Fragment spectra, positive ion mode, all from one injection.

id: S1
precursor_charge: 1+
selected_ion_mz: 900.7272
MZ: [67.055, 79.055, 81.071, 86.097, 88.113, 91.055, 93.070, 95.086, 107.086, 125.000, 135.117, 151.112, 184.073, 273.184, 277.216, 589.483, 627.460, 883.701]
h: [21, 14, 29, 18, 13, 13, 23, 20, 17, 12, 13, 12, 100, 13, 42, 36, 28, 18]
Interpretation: Mass differences fit NH3 to 883.701. Small ions: 135.117 C10H15+, 107.086 C8H11+, 95.086 C7H11+, 93.070 C7H9+, 91.055 C7H7+, 88.113 C5H14N+, 86.097 C5H12N+, 81.071 C6H9+, 79.055 C6H7+, 67.055 C5H7+. RT = 646 s

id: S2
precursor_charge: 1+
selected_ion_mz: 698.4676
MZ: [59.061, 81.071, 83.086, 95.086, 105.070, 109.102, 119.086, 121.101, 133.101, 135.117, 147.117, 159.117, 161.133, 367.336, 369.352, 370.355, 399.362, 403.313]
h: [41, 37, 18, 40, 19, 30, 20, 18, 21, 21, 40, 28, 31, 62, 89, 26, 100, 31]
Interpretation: Small ions: 161.133 C12H17+, 159.117 C12H15+, 147.117 C11H15+, 135.117 C10H15+, 133.101 C10H13+, 121.101 C9H13+, 119.086 C9H11+, 109.102 C8H13+, 105.070 C8H9+, 95.086 C7H11+, 83.086 C6H11+, 81.071 C6H9+, 59.061 C2H7N2+. RT = 647 s

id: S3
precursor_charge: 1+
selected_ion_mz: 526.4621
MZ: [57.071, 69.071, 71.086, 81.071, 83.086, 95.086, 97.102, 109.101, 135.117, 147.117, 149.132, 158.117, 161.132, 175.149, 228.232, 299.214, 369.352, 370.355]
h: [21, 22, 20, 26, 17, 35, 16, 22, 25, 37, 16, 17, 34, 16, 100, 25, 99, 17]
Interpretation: Tentative composition C35H60NO2+. RT = 650 s.
Peak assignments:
m/z 57.071 C4H9+
m/z 69.071 C5H9+
m/z 71.086 C5H11+
m/z 81.071 C6H9+
m/z 83.086 C6H11+
m/z 95.086 C7H11+
m/z 97.102 C7H13+
m/z 109.101 C8H13+
m/z 135.117 C10H15+
m/z 147.117 C11H15+
m/z 149.132 C11H17+
m/z 158.117 C8H16NO2+
m/z 161.132 C12H17+
m/z 175.149 C13H19+
m/z 228.232 C14H30NO+
m/z 369.352 C27H45+ (loss of C8H15NO2)

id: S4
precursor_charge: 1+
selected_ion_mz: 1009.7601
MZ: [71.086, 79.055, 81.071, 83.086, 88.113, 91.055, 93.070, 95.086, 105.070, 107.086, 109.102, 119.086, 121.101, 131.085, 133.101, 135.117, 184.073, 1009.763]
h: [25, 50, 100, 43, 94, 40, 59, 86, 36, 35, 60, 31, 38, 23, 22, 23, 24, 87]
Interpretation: Small ions: 135.117 C10H15+, 133.101 C10H13+, 131.085 C10H11+, 121.101 C9H13+, 119.086 C9H11+, 109.102 C8H13+, 107.086 C8H11+, 105.070 C8H9+, 95.086 C7H11+, 93.070 C7H9+, 91.055 C7H7+, 88.113 C5H14N+, 83.086 C6H11+, 81.071 C6H9+, 79.055 C6H7+, 71.086 C5H11+. RT = 651 s

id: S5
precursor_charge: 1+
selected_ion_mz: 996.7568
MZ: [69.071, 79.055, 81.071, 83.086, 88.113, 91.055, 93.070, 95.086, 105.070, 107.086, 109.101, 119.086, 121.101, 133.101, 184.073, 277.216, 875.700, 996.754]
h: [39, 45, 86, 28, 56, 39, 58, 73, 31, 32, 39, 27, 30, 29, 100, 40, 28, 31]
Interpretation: Small ions: 133.101 C10H13+, 121.101 C9H13+, 119.086 C9H11+, 109.101 C8H13+, 107.086 C8H11+, 105.070 C8H9+, 95.086 C7H11+, 93.070 C7H9+, 91.055 C7H7+, 88.113 C5H14N+, 83.086 C6H11+, 81.071 C6H9+, 79.055 C6H7+, 69.071 C5H9+. RT = 653 s

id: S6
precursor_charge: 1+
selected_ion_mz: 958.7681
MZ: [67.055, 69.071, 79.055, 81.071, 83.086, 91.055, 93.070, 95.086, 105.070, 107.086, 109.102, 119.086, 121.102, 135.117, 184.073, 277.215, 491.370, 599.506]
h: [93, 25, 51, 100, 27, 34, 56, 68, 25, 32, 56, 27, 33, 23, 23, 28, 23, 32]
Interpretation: Small ions: 135.117 C10H15+, 121.102 C9H13+, 119.086 C9H11+, 109.102 C8H13+, 107.086 C8H11+, 105.070 C8H9+, 95.086 C7H11+, 93.070 C7H9+, 91.055 C7H7+, 83.086 C6H11+, 81.071 C6H9+, 79.055 C6H7+, 69.071 C5H9+, 67.055 C5H7+. RT = 654 s

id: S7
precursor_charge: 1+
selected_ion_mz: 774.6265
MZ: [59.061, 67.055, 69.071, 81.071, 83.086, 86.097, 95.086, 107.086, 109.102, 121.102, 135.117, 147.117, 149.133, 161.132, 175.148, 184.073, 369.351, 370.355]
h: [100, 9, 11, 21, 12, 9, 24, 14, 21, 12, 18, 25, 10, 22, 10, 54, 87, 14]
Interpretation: Small ions: 161.132 C12H17+, 149.133 C11H17+, 147.117 C11H15+, 135.117 C10H15+, 121.102 C9H13+, 109.102 C8H13+, 107.086 C8H11+, 95.086 C7H11+, 86.097 C5H12N+, 83.086 C6H11+, 81.071 C6H9+, 69.071 C5H9+, 67.055 C5H7+, 59.061 C2H7N2+. RT = 655 s

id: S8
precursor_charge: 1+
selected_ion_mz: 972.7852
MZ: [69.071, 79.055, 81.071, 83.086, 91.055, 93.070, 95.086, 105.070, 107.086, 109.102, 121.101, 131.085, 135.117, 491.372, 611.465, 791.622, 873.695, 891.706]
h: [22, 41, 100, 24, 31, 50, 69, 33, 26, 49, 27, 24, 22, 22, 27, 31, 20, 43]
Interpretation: Small ions: 135.117 C10H15+, 131.085 C10H11+, 121.101 C9H13+, 109.102 C8H13+, 107.086 C8H11+, 105.070 C8H9+, 95.086 C7H11+, 93.070 C7H9+, 91.055 C7H7+, 83.086 C6H11+, 81.071 C6H9+, 79.055 C6H7+, 69.071 C5H9+. RT = 660 s

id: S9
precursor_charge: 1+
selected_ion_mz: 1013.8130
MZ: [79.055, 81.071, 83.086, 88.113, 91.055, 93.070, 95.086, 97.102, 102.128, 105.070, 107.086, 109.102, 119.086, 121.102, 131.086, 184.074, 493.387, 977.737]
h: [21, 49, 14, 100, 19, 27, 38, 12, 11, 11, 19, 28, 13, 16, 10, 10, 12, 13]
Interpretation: Small ions: 131.086 C10H11+, 121.102 C9H13+, 119.086 C9H11+, 109.102 C8H13+, 107.086 C8H11+, 105.070 C8H9+, 102.128 C6H16N+, 97.102 C7H13+, 95.086 C7H11+, 93.070 C7H9+, 91.055 C7H7+, 88.113 C5H14N+, 83.086 C6H11+, 81.071 C6H9+, 79.055 C6H7+. RT = 662 s

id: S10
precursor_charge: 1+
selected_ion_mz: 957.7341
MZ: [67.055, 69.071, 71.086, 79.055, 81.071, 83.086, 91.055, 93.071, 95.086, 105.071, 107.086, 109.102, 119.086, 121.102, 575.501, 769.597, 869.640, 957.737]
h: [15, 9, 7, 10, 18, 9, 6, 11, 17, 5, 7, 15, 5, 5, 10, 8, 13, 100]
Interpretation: Small ions: 121.102 C9H13+, 119.086 C9H11+, 109.102 C8H13+, 107.086 C8H11+, 105.071 C8H9+, 95.086 C7H11+, 93.071 C7H9+, 91.055 C7H7+, 83.086 C6H11+, 81.071 C6H9+, 79.055 C6H7+, 71.086 C5H11+, 69.071 C5H9+, 67.055 C5H7+. RT = 663 s

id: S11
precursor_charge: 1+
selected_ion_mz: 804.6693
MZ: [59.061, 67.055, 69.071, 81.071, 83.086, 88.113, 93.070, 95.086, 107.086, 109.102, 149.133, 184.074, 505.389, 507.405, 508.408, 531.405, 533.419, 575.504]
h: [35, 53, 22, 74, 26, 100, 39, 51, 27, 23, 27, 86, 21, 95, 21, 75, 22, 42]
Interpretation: Small ions: 149.133 C11H17+, 109.102 C8H13+, 107.086 C8H11+, 95.086 C7H11+, 93.070 C7H9+, 88.113 C5H14N+, 83.086 C6H11+, 81.071 C6H9+, 69.071 C5H9+, 67.055 C5H7+, 59.061 C2H7N2+. RT = 664 s

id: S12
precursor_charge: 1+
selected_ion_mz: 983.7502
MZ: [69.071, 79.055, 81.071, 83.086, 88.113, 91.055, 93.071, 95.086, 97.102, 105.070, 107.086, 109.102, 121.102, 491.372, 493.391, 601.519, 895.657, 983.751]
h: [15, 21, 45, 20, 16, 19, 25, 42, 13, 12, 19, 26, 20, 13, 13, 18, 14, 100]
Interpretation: Small ions: 121.102 C9H13+, 109.102 C8H13+, 107.086 C8H11+, 105.070 C8H9+, 97.102 C7H13+, 95.086 C7H11+, 93.071 C7H9+, 91.055 C7H7+, 88.113 C5H14N+, 83.086 C6H11+, 81.071 C6H9+, 79.055 C6H7+, 69.071 C5H9+. RT = 666 s

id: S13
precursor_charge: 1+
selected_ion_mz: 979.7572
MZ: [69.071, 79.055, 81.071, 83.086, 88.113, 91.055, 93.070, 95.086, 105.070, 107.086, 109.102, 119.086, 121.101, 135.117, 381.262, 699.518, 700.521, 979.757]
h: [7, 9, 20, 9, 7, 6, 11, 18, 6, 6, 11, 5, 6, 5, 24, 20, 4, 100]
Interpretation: Small ions: 135.117 C10H15+, 121.101 C9H13+, 119.086 C9H11+, 109.102 C8H13+, 107.086 C8H11+, 105.070 C8H9+, 95.086 C7H11+, 93.070 C7H9+, 91.055 C7H7+, 88.113 C5H14N+, 83.086 C6H11+, 81.071 C6H9+, 79.055 C6H7+, 69.071 C5H9+. RT = 670 s

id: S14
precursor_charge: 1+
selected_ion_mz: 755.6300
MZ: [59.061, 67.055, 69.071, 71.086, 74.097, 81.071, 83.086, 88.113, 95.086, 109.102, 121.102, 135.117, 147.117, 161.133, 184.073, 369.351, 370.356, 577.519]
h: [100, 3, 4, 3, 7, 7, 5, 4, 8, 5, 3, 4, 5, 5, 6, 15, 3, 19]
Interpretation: Tentative composition C47H83N2O5+. Another ion of the same compound would help confirm this. RT = 671 s.
Peak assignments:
m/z 59.061 C2H7N2+
m/z 69.071 C5H9+
m/z 74.097 C4H12N+
m/z 81.071 C6H9+
m/z 83.086 C6H11+
m/z 95.086 C7H11+
m/z 109.102 C8H13+
m/z 147.117 C11H15+
m/z 161.133 C12H17+
m/z 577.519 C37H69O4+ (loss of C10H14N2O)

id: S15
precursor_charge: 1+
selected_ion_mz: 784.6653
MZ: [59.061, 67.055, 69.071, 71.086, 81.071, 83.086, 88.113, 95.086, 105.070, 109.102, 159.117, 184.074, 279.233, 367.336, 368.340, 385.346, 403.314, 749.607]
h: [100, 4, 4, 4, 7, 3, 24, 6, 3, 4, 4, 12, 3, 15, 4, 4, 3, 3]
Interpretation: Tentative composition C46H90NO8+. A better scan would help confirm this. Some main peaks are unassigned, so the spectrum may be mixed. RT = 673 s

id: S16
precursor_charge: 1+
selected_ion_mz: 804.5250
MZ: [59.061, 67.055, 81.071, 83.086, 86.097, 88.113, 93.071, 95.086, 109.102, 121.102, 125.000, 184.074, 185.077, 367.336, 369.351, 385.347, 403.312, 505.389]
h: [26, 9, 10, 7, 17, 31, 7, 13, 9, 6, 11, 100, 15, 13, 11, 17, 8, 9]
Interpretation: Small ions: 121.102 C9H13+, 109.102 C8H13+, 95.086 C7H11+, 93.071 C7H9+, 88.113 C5H14N+, 86.097 C5H12N+, 83.086 C6H11+, 81.071 C6H9+, 67.055 C5H7+, 59.061 C2H7N2+. RT = 673 s

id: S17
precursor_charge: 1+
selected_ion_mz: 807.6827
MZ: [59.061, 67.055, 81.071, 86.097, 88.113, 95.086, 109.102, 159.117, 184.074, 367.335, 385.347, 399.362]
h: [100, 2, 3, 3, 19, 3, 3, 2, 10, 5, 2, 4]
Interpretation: Tentative composition C48H91N2O7+. Another ion of the same compound would help confirm this. RT = 673 s.
Peak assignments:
m/z 59.061 C2H7N2+
m/z 88.113 C5H14N+

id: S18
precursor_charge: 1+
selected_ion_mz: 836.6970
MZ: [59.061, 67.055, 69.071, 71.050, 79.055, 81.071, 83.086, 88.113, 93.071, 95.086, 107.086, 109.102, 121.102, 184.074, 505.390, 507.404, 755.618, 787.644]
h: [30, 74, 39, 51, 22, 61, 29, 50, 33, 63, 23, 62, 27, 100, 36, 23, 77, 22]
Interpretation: Small ions: 121.102 C9H13+, 109.102 C8H13+, 107.086 C8H11+, 95.086 C7H11+, 93.071 C7H9+, 88.113 C5H14N+, 83.086 C6H11+, 81.071 C6H9+, 79.055 C6H7+, 71.050 C4H7O+, 69.071 C5H9+, 67.055 C5H7+, 59.061 C2H7N2+. RT = 674 s

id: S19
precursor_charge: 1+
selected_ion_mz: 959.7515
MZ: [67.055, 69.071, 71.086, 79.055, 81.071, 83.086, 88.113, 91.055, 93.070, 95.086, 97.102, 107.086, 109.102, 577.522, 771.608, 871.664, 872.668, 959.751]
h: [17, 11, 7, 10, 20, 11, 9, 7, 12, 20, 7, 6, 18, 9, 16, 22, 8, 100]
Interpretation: Small ions: 109.102 C8H13+, 107.086 C8H11+, 97.102 C7H13+, 95.086 C7H11+, 93.070 C7H9+, 91.055 C7H7+, 88.113 C5H14N+, 83.086 C6H11+, 81.071 C6H9+, 79.055 C6H7+, 71.086 C5H11+, 69.071 C5H9+, 67.055 C5H7+. RT = 676 s

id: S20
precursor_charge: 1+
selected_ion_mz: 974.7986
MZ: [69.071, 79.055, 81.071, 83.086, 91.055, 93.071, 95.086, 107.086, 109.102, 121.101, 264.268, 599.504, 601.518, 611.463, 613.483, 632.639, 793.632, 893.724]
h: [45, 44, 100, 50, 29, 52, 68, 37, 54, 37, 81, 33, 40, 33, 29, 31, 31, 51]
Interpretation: Small ions: 121.101 C9H13+, 109.102 C8H13+, 107.086 C8H11+, 95.086 C7H11+, 93.071 C7H9+, 91.055 C7H7+, 83.086 C6H11+, 81.071 C6H9+, 79.055 C6H7+, 69.071 C5H9+. RT = 678 s

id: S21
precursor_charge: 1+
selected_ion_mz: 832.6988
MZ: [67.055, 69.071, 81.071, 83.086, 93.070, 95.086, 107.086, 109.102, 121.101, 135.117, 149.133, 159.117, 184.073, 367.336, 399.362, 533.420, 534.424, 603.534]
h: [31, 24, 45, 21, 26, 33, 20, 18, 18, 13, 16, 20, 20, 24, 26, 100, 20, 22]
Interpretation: Tentative composition C51H94NO7+. RT = 683 s.
Peak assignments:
m/z 67.055 C5H7+
m/z 69.071 C5H9+
m/z 81.071 C6H9+
m/z 83.086 C6H11+
m/z 93.070 C7H9+
m/z 95.086 C7H11+
m/z 107.086 C8H11+
m/z 109.102 C8H13+
m/z 121.101 C9H13+
m/z 135.117 C10H15+
m/z 149.133 C11H17+
m/z 159.117 C12H15+
m/z 367.336 C27H43+
m/z 399.362 C28H47O+
m/z 533.420 C33H57O5+
m/z 603.534 C39H71O4+

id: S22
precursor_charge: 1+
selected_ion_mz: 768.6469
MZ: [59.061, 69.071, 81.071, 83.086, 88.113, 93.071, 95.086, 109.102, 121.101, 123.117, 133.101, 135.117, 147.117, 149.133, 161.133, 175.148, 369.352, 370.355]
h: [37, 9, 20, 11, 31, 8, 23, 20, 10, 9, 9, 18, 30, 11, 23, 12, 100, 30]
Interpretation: Small ions: 161.133 C12H17+, 149.133 C11H17+, 147.117 C11H15+, 135.117 C10H15+, 133.101 C10H13+, 123.117 C9H15+, 121.101 C9H13+, 109.102 C8H13+, 95.086 C7H11+, 93.071 C7H9+, 88.113 C5H14N+, 83.086 C6H11+, 81.071 C6H9+, 69.071 C5H9+, 59.061 C2H7N2+. RT = 685 s

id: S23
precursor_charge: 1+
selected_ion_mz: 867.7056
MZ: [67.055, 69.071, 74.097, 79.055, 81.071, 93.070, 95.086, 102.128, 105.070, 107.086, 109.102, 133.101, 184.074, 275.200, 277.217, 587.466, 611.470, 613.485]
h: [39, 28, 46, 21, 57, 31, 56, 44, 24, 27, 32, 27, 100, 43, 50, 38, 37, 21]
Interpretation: Small ions: 133.101 C10H13+, 109.102 C8H13+, 107.086 C8H11+, 105.070 C8H9+, 102.128 C6H16N+, 95.086 C7H11+, 93.070 C7H9+, 81.071 C6H9+, 79.055 C6H7+, 74.097 C4H12N+, 69.071 C5H9+, 67.055 C5H7+. RT = 692 s

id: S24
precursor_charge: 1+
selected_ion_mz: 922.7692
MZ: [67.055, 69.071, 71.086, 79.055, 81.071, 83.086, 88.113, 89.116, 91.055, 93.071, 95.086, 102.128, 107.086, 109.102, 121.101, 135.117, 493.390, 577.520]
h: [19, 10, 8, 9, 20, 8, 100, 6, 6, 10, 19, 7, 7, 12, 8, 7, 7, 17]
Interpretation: Small ions: 135.117 C10H15+, 121.101 C9H13+, 109.102 C8H13+, 107.086 C8H11+, 102.128 C6H16N+, 95.086 C7H11+, 93.071 C7H9+, 91.055 C7H7+, 88.113 C5H14N+, 83.086 C6H11+, 81.071 C6H9+, 79.055 C6H7+, 71.086 C5H11+, 69.071 C5H9+, 67.055 C5H7+. RT = 694 s

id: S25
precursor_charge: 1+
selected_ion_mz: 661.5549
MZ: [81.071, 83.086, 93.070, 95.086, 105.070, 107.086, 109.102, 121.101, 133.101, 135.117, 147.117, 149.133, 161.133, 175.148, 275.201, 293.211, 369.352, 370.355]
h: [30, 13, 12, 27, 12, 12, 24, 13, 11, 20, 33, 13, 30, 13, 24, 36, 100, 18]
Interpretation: A weak lead: CE 18:4;O, C45H72O3, [M+H]+. RT = 697 s.
Peak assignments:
m/z 81.071 C6H9+
m/z 83.086 C6H11+
m/z 93.070 C7H9+
m/z 95.086 C7H11+
m/z 105.070 C8H9+
m/z 107.086 C8H11+
m/z 109.102 C8H13+
m/z 121.101 C9H13+
m/z 133.101 C10H13+
m/z 135.117 C10H15+
m/z 147.117 C11H15+
m/z 149.133 C11H17+
m/z 161.133 C12H17+
m/z 175.148 C13H19+
m/z 275.201 C18H27O2+
m/z 293.211 C18H29O3+
m/z 369.352 C27H45+

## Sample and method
Sample origin: Homo sapiens
Material: plasma
Extract: chloroform/methanol (2:1)
Dataset: Metabolic detection of malignant brain gliomas through lipidomic analysis
Tags: Malignant brain gliomas, Lipidomics
